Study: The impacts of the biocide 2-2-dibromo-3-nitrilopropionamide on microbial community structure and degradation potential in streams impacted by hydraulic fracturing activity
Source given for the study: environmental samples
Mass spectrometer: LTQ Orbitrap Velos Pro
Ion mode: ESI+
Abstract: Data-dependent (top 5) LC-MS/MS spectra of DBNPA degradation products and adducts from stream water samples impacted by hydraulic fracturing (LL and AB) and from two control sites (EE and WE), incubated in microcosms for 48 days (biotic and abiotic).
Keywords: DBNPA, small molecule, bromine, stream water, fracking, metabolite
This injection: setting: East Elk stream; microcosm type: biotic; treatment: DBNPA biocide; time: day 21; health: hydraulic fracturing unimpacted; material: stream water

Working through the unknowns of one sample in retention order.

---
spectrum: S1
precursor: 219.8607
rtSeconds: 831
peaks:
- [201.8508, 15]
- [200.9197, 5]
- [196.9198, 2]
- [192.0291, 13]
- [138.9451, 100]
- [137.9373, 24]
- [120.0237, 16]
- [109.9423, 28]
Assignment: Likely inorganic or metal-containing ion.

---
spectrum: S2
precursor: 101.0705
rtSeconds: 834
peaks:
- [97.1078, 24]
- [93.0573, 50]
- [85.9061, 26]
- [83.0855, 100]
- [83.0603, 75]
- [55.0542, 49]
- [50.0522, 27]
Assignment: C4H9N2O+; most likely C4H8N2O as [M+H]+. No structure assigned. Some main peaks are unassigned, so the spectrum may be mixed.

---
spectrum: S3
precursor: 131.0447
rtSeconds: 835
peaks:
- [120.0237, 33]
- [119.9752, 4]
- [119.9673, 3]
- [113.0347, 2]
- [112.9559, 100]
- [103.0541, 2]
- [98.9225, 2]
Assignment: Tentative composition C4H7N2O3+. Another ion of the same compound would help confirm this. Some main peaks are unassigned, so the spectrum may be mixed.

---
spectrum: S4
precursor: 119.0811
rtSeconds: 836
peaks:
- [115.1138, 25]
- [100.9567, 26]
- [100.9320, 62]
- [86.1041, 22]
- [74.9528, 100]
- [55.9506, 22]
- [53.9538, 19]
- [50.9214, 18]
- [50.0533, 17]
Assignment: Tentative composition C4H11N2O2+. Some main peaks are unassigned, so the spectrum may be mixed.

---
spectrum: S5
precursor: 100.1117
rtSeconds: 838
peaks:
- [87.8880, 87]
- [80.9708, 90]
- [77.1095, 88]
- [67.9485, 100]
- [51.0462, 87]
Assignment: Tentative composition C6H14N+. Some main peaks are unassigned, so the spectrum may be mixed.

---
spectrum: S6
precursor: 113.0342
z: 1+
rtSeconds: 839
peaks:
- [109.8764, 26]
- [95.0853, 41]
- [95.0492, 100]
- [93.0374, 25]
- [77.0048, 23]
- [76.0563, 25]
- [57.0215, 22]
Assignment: C4H5N2O2+; most likely C4H4N2O2 as [M+H]+. No structure assigned. Some main peaks are unassigned, so the spectrum may be mixed.

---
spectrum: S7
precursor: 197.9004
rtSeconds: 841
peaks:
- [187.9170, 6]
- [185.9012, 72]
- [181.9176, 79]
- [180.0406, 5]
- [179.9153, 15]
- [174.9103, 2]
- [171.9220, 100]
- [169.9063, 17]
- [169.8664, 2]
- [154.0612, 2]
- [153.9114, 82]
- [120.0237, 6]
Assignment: Likely inorganic or metal-containing ion.

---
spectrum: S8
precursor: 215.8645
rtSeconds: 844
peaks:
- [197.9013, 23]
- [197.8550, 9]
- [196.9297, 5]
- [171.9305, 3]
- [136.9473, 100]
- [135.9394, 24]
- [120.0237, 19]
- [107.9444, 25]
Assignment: Likely inorganic or metal-containing ion.

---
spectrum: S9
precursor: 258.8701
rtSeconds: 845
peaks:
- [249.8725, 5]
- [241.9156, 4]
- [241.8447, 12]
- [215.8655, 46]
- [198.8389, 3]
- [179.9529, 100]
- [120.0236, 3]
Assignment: Likely inorganic or metal-containing ion.

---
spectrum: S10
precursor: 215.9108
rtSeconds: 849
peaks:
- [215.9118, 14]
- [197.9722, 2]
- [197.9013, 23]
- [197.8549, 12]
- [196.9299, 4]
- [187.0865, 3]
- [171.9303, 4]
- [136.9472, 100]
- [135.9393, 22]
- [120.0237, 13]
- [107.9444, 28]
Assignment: Likely inorganic or metal-containing ion.

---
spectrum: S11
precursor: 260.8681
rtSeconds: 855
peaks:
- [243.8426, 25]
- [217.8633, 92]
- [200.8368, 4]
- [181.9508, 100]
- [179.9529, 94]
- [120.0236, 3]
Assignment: Likely inorganic or metal-containing ion.

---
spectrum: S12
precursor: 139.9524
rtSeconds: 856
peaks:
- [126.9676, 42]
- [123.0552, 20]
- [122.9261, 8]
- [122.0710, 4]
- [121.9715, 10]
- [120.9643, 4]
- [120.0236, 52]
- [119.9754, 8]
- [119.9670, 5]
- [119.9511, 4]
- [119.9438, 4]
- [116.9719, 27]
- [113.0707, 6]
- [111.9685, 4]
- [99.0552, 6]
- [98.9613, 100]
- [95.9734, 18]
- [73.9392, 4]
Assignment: No annotation.

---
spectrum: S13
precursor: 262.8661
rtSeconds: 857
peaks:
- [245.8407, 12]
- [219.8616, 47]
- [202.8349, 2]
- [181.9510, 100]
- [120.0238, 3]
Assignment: Likely inorganic or metal-containing ion.

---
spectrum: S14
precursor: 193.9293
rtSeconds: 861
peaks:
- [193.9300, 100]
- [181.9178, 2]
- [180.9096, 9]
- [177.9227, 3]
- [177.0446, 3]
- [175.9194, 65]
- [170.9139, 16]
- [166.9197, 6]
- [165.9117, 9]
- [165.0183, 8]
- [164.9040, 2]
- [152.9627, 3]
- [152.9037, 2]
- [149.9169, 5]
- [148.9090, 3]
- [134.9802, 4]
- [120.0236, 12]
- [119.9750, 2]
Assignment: Likely inorganic or metal-containing ion.

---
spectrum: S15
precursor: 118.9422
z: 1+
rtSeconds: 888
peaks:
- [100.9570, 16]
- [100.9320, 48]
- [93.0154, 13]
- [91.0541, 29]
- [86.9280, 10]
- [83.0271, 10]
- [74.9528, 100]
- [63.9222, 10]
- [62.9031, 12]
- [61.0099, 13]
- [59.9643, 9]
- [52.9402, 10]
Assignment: Likely inorganic or metal-containing ion.

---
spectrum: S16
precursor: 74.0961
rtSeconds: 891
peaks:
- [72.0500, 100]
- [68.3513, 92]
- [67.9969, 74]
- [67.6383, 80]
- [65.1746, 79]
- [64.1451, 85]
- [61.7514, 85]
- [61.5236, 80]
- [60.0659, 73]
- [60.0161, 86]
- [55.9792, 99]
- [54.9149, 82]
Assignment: Tentative composition C4H12N+. Some main peaks are unassigned, so the spectrum may be mixed.

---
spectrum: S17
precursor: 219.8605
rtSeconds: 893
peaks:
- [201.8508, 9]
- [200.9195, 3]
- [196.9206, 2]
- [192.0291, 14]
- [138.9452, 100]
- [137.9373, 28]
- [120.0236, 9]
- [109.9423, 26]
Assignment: Likely inorganic or metal-containing ion.

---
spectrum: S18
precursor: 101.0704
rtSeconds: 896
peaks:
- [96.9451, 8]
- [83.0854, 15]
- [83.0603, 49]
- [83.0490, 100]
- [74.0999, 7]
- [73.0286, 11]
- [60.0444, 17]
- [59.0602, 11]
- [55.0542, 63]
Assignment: Tentative composition C4H9N2O+.

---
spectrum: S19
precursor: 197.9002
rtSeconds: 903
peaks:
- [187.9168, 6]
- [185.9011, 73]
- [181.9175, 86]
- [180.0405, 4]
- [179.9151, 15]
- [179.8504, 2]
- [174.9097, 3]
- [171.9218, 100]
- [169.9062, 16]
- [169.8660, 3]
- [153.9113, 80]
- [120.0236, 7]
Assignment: Likely inorganic or metal-containing ion.

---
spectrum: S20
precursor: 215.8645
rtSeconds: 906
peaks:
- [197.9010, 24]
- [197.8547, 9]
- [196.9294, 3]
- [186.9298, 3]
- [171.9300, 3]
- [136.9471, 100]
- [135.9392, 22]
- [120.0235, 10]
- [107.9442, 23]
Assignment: Likely inorganic or metal-containing ion.

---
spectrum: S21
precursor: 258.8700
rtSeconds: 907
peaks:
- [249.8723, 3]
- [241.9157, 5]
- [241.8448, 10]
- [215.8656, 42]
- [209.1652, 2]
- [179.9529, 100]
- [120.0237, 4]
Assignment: Likely inorganic or metal-containing ion.

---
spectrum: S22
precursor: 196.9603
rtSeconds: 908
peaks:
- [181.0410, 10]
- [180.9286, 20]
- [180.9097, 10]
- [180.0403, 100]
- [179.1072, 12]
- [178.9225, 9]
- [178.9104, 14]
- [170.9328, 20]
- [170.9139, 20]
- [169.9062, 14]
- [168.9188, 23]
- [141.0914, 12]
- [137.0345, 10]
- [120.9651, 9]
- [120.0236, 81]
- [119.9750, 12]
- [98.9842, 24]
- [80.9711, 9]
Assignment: Mass differences fit H3PO4 to 98.9842.

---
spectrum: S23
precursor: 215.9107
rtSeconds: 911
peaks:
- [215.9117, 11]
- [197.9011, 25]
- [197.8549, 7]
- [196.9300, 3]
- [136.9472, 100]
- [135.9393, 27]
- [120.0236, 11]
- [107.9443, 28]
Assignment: Likely inorganic or metal-containing ion.

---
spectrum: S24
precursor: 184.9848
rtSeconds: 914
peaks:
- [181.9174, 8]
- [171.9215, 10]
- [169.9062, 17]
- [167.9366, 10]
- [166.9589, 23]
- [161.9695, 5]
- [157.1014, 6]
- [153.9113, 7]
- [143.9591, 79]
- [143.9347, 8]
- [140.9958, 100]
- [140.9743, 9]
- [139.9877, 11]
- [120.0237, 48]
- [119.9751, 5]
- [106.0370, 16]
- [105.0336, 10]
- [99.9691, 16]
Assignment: Likely inorganic or metal-containing ion.

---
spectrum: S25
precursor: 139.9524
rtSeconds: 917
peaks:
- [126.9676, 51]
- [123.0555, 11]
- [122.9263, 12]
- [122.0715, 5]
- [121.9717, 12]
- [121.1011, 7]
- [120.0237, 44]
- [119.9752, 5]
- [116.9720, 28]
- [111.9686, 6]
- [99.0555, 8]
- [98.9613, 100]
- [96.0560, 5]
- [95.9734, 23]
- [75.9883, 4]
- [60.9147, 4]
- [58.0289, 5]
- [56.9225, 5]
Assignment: Mass differences fit NH3 to 122.9263.
